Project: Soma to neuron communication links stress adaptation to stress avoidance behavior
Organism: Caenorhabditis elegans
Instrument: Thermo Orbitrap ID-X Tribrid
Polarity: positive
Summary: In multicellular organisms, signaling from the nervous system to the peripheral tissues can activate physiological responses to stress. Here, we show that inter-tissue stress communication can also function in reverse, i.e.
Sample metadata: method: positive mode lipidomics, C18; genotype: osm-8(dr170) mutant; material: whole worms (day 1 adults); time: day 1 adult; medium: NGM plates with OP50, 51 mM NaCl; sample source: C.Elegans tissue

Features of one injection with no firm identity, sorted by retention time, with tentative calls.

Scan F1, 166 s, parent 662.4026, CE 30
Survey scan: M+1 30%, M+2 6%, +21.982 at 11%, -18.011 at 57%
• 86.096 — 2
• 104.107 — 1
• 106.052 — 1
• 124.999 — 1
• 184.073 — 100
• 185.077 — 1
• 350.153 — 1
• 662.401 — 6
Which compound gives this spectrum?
Likely formula C33H60NO10P ([M+H]+, ion C33H61NO10P+).
Peak assignments: m/z 184.073 C5H15NO4P+; m/z 662.401 C33H61NO10P+ (precursor)

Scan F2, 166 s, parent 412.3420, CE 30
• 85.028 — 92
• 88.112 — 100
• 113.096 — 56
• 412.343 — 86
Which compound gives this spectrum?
Likely the lipid CAR 17:1 (C24H46NO4, [M]+). The spectrum may be mixed.
Peak assignments: m/z 85.028 C4H5O2+; m/z 88.112 C5H14N+; m/z 113.096 C7H13O+; m/z 412.343 C24H46NO4+ (precursor)

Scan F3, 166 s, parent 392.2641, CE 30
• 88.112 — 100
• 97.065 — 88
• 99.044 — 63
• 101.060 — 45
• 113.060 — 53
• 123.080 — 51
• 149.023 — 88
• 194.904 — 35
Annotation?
Best ion formula, uncertain: C19H38NO7+. The spectrum may be mixed.
Peak assignments: m/z 88.112 C5H14N+; m/z 97.065 C6H9O+; m/z 99.044 C5H7O2+; m/z 101.060 C5H9O2+; m/z 113.060 C6H9O2+; m/z 123.080 C8H11O+; m/z 149.023 C8H5O3+

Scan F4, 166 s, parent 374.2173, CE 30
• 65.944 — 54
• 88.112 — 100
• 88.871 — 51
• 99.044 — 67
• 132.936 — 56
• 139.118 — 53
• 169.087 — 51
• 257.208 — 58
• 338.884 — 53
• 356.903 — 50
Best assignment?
Best ion formula, uncertain: C18H32NO7+. This scan alone may not settle the call. Some main peaks are unassigned, so the spectrum may be mixed. The spectrum may be mixed.

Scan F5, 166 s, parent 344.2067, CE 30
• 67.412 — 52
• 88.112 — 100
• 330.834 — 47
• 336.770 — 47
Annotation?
Ion formula C17H30NO6+; adduct and structure open. Another ion of the same compound would help confirm this. Some main peaks are unassigned, so the spectrum may be mixed. The spectrum may be mixed.

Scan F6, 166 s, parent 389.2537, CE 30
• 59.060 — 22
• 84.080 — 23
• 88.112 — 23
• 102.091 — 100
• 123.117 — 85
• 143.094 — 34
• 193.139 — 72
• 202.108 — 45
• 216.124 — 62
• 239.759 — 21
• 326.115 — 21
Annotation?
Fragments with one fitting formula: 123.117 C9H15+, 102.091 C5H12NO+, 88.112 C5H14N+, 84.080 C5H10N+, 59.060 C2H7N2+. Possible markers: 84.080 (lysine or pipecolate immonium). The spectrum may be mixed.

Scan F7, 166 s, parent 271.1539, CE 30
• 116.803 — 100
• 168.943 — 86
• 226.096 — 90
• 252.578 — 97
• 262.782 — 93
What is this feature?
Best ion formula, uncertain: C14H23O5+. Another ion of the same compound would help confirm this. Some main peaks are unassigned, so the spectrum may be mixed. The spectrum may be mixed.

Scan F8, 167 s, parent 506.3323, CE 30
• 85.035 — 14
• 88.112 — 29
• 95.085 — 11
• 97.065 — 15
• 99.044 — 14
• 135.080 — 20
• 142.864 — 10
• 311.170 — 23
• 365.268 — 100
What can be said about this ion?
Ranked ion formulas (unconfirmed): C25H48NO9+, score 0.84. Assuming C25H48NO9+: fragment formulas: 365.268 C22H37O4+, 311.170 C13H27O8+, 135.080 C9H11O+, 99.044 C5H7O2+, 97.065 C6H9O+, 95.085 C7H11+. The spectrum may be mixed.

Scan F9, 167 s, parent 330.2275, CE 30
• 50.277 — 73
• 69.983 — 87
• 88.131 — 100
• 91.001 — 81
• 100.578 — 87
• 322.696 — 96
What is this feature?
Best ion formula, uncertain: C17H32NO5+. This scan alone may not settle the call. Some main peaks are unassigned, so the spectrum may be mixed. The spectrum may be mixed.

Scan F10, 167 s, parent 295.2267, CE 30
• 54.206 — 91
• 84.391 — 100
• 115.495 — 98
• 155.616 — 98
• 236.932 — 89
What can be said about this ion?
Best ion formula, uncertain: C18H31O3+. This scan alone may not settle the call. The spectrum may be mixed.

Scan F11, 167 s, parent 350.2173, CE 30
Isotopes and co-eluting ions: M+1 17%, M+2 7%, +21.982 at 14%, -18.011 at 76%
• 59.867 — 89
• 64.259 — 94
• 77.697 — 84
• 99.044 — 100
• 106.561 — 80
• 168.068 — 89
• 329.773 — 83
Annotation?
Best ion formula, uncertain: C16H32NO7+. This scan alone may not settle the call. Some main peaks are unassigned, so the spectrum may be mixed.

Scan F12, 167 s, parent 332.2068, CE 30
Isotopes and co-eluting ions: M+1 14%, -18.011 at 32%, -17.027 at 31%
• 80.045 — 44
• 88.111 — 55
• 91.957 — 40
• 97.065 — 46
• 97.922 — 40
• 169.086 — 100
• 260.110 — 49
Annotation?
Best ion formula, uncertain: C16H30NO6+. This scan alone may not settle the call.
Peak assignments: m/z 88.111 C5H14N+; m/z 97.065 C6H9O+; m/z 169.086 C9H13O3+

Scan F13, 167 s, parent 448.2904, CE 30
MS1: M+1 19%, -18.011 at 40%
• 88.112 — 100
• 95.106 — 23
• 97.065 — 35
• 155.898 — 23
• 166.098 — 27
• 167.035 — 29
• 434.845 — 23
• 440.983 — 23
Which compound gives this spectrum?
Fragments with one fitting formula: 97.065 C6H9O+, 88.112 C5H14N+. Ranked ion formulas (unconfirmed): C22H42NO8+, score 0.56.

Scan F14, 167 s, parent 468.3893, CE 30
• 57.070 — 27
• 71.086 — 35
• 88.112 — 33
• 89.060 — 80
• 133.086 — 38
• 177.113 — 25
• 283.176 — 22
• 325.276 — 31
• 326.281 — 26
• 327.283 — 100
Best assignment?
Ion formula C24H54NO7+; adduct and structure open. The spectrum may be mixed.
Peak assignments: m/z 57.070 C4H9+; m/z 71.086 C5H11+

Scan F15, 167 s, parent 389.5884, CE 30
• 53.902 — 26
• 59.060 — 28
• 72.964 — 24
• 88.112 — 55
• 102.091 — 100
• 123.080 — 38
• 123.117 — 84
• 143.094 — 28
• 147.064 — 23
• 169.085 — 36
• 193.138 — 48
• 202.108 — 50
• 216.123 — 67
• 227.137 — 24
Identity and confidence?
Fragments with one fitting formula: 123.117 C9H15+, 123.080 C8H11O+, 102.091 C5H12NO+, 88.112 C5H14N+, 59.060 C2H7N2+. The spectrum may be mixed.

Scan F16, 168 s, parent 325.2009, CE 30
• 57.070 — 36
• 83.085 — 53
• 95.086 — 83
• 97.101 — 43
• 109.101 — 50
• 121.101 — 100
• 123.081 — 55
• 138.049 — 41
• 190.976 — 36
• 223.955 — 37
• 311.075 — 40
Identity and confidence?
Best ion formula, uncertain: C18H29O5+. This scan alone may not settle the call. The spectrum may be mixed.
Peak assignments: m/z 57.070 C4H9+; m/z 83.085 C6H11+; m/z 95.086 C7H11+; m/z 97.101 C7H13+; m/z 109.101 C8H13+; m/z 121.101 C9H13+; m/z 123.081 C8H11O+
Candidates for C18H28O5 [M+H]+, with the chance of each: 24% Hymeglusin, CC(=CC(=O)O)C=C(C)CC(C)CCCCC1OC(=O)C1CO; 6% CC(C)=CCCC(C)=CCCC(C)=CCOC(C(=O)O)C(=O)O; 70% other

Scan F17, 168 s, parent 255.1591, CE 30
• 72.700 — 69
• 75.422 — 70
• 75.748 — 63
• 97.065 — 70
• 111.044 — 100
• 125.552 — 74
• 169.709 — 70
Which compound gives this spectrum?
Ion formula C14H23O4+; adduct and structure open. This scan alone may not settle the call. Some main peaks are unassigned, so the spectrum may be mixed. The spectrum may be mixed.

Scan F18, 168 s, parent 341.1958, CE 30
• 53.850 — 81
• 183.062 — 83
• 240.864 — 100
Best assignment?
Best ion formula, uncertain: C18H29O6+. This scan alone may not settle the call. Some main peaks are unassigned, so the spectrum may be mixed. The spectrum may be mixed.

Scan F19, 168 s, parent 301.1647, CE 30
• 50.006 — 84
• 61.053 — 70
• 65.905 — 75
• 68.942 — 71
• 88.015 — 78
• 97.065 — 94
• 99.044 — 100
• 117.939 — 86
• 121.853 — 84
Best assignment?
Ion formula C15H25O6+; adduct and structure open. Another ion of the same compound would help confirm this. Some main peaks are unassigned, so the spectrum may be mixed. The spectrum may be mixed.

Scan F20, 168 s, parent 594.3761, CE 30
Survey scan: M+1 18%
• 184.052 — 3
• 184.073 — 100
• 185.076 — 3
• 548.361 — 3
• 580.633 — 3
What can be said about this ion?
Likely the lipid PC 21:1;O (C29H56NO9P, [M+H]+).
Peak assignments: m/z 184.073 C5H15NO4P+

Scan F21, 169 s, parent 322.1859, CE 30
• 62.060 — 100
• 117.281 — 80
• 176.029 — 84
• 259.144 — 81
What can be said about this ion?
Best ion formula, uncertain: C14H28NO7+. Another ion of the same compound would help confirm this. The spectrum may be mixed.

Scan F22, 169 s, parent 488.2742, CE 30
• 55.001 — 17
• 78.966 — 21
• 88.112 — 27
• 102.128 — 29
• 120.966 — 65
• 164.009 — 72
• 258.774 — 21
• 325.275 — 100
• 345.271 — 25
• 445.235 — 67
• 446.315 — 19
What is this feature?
Ion formula C22H44NNaO7P+; adduct and structure open. This scan alone may not settle the call. The spectrum may be mixed.

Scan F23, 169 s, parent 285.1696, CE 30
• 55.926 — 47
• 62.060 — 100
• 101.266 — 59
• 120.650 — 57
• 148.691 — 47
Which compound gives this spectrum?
Best ion formula, uncertain: C15H25O5+. This scan alone may not settle the call. Some main peaks are unassigned, so the spectrum may be mixed. The spectrum may be mixed.

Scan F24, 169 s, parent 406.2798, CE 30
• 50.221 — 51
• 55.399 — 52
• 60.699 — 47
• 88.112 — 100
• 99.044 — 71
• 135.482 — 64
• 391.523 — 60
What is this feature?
Best ion formula, uncertain: C20H40NO7+. Another ion of the same compound would help confirm this. Some main peaks are unassigned, so the spectrum may be mixed. The spectrum may be mixed.

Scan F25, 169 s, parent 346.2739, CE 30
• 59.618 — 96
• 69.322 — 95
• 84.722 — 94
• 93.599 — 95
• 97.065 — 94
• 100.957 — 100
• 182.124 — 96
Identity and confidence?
Best ion formula, uncertain: C22H36NO2+. This scan alone may not settle the call. Some main peaks are unassigned, so the spectrum may be mixed. The spectrum may be mixed.

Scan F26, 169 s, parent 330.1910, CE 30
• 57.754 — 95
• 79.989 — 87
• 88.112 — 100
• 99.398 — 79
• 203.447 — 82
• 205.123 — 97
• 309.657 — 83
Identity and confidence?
Best ion formula, uncertain: C16H28NO6+. Some main peaks are unassigned, so the spectrum may be mixed. The spectrum may be mixed.

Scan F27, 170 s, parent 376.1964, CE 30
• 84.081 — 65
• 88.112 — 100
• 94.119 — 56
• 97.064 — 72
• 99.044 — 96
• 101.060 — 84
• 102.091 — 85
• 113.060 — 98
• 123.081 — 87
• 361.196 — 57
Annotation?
Best ion formula, uncertain: C17H30NO8+. The spectrum may be mixed.
Peak assignments: m/z 84.081 C5H10N+; m/z 88.112 C5H14N+; m/z 97.064 C6H9O+; m/z 99.044 C5H7O2+; m/z 101.060 C5H9O2+; m/z 102.091 C5H12NO+; m/z 113.060 C6H9O2+; m/z 123.081 C8H11O+

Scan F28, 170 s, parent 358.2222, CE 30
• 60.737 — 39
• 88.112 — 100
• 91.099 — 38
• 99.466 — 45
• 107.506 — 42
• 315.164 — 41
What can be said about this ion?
Best ion formula, uncertain: C18H32NO6+. Another ion of the same compound would help confirm this. Some main peaks are unassigned, so the spectrum may be mixed. The spectrum may be mixed.

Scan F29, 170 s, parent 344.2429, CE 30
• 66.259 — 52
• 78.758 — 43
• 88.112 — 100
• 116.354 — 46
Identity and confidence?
Best ion formula, uncertain: C18H34NO5+. Another ion of the same compound would help confirm this. Some main peaks are unassigned, so the spectrum may be mixed. The spectrum may be mixed.
